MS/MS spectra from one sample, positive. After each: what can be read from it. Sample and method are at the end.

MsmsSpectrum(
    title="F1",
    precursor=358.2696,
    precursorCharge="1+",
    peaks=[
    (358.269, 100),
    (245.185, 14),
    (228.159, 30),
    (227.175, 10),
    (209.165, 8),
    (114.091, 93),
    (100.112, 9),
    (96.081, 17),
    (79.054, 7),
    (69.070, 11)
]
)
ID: [M+H]+ of C18H35N3O4; best candidate, uncertain: 6-[6-(6-aminohexanoylamino)hexanoylamino]hexanoic acid, NCCCCCC(=O)NCCCCCC(=O)NCCCCCC(=O)O. RT 215 s.
Candidates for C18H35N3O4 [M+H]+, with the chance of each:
  6-[6-(6-aminohexanoylamino)hexanoylamino]hexanoic acid, NCCCCCC(=O)NCCCCCC(=O)NCCCCCC(=O)O, p=0.69
  something else, p=0.31

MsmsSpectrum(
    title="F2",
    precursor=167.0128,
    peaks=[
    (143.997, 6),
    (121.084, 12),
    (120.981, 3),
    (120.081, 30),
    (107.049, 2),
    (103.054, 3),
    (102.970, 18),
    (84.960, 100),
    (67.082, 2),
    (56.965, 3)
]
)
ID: Reads as calcium adduct ion (CaC5H7N2O2+). RT 219 s.

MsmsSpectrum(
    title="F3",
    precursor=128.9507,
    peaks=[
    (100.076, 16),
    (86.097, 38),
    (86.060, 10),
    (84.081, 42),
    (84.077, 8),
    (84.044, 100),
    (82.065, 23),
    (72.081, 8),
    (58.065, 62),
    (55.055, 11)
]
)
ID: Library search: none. No confident formula. RT 227 s.

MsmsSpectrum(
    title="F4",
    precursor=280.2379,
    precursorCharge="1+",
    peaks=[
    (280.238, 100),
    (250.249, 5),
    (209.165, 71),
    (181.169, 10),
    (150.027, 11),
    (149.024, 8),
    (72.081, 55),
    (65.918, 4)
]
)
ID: Likely formula C16H29N3O ([M+H]+, ion C16H30N3O+). RT 235 s.

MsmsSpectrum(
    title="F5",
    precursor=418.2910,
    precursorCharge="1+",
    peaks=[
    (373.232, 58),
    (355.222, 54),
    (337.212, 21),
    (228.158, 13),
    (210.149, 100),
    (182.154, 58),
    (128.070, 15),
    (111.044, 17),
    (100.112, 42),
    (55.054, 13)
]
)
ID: Fragment formulas: 373.232 C18H33N2O6+, 210.149 C12H20NO2+, 182.154 C11H20NO+. Best ion formula, uncertain: C20H40N3O6+. RT 249 s.

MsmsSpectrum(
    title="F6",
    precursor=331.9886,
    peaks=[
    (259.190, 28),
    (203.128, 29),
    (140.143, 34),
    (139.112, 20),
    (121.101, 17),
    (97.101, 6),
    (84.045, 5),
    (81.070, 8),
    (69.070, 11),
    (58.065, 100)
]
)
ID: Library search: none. No confident formula. Fragments with one fitting formula: 121.101 C9H13+, 69.070 C5H9+, 58.065 C3H8N+. RT 267 s.

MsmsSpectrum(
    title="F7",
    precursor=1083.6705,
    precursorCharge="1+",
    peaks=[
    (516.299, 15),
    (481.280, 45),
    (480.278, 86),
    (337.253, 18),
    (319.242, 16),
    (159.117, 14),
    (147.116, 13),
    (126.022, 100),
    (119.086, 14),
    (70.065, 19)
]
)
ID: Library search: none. No confident formula. Fragments with one fitting formula: 159.117 C12H15+, 119.086 C9H11+, 70.065 C4H8N+. RT 304 s.

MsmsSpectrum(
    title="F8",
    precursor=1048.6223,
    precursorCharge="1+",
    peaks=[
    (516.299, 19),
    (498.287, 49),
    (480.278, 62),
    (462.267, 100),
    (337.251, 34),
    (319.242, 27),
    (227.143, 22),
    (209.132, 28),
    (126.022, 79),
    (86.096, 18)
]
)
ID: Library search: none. No confident formula. Fragments with one fitting formula: 86.096 C5H12N+. RT 337 s.

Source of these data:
Sample origin: Mus musculus
Mass spectrometer: Q Exactive
Extract: 70% methanol
Material: gallbladder
Genotype: Baat knockout
Title: BAAT knockout mouse metabolome
Accession: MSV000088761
